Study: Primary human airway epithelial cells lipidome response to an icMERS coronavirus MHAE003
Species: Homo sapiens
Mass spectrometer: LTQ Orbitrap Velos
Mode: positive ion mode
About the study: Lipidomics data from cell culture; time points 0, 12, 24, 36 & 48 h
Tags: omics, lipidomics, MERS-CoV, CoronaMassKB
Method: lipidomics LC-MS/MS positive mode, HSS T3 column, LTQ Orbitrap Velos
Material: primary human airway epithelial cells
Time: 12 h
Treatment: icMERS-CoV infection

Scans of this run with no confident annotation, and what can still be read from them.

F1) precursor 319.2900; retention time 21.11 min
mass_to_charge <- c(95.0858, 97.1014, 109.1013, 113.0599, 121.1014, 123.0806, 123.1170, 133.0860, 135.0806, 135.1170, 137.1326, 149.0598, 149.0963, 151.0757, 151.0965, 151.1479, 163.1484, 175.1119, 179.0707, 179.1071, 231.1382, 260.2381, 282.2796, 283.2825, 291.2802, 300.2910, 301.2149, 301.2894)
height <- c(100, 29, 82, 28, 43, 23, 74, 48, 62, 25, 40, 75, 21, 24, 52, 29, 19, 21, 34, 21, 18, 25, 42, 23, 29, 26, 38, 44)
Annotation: Fragments with one fitting formula: 109.1013 C8H13+, 97.1014 C7H13+, 95.0858 C7H11+.

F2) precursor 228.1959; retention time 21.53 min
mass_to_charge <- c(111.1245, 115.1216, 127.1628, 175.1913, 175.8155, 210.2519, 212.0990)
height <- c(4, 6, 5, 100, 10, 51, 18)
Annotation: Ion formula C13H26NO2+; adduct and structure open. Much of the strong signal is not assigned to this ion.

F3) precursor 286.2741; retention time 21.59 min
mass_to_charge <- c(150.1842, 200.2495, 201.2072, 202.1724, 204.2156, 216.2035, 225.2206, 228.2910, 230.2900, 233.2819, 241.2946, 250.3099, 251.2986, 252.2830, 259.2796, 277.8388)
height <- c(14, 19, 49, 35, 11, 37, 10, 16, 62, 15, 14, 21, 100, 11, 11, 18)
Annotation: Tentative composition C17H36NO2+. Much of the strong signal is not assigned to this ion.

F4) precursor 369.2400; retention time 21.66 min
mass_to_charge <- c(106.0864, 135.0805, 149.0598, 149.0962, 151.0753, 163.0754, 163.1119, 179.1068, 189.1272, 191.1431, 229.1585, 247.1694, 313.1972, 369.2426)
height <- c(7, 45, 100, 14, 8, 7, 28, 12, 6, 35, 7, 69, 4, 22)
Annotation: Likely formula C24H32O3 ([M+H]+, ion C24H33O3+). Estimated probability 0.90.
Fragment ions: 135.0805 C9H11O+; 149.0598 C9H9O2+; 149.0962 C10H13O+; 151.0753 C9H11O2+; 163.0754 C10H11O2+; 163.1119 C11H15O+; 179.1068 C11H15O2+; 189.1272 C13H17O+; 191.1431 C13H19O+; 229.1585 C16H21O+; 247.1694 C16H23O2+; 369.2426 C24H33O3+ (precursor)

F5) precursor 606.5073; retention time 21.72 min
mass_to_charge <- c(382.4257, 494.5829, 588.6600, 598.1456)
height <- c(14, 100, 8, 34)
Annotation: Reads as inorganic or metal-containing ion. Estimated probability 0.65.

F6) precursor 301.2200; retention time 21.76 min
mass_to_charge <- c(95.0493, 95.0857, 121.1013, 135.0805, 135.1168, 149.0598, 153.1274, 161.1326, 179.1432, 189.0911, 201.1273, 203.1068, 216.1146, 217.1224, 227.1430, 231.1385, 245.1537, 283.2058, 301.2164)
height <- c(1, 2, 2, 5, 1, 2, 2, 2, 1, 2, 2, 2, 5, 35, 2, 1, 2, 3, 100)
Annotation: Fragments with one fitting formula: 95.0857 C7H11+.

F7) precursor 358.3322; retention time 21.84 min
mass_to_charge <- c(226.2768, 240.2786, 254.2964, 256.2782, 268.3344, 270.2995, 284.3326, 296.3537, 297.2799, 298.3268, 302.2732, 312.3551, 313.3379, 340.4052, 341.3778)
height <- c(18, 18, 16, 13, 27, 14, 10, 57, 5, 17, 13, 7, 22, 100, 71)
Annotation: Tentative composition C21H44NO3+. This scan alone may not settle the call. Much of the strong signal is not assigned to this ion.

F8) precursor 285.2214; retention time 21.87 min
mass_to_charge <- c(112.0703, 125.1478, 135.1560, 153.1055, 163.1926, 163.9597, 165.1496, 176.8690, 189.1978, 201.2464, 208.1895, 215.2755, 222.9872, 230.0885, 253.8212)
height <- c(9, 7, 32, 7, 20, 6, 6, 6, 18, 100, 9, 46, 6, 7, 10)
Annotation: Ion formula C20H29O+; adduct and structure open. This scan alone may not settle the call. Much of the strong signal is not assigned to this ion.
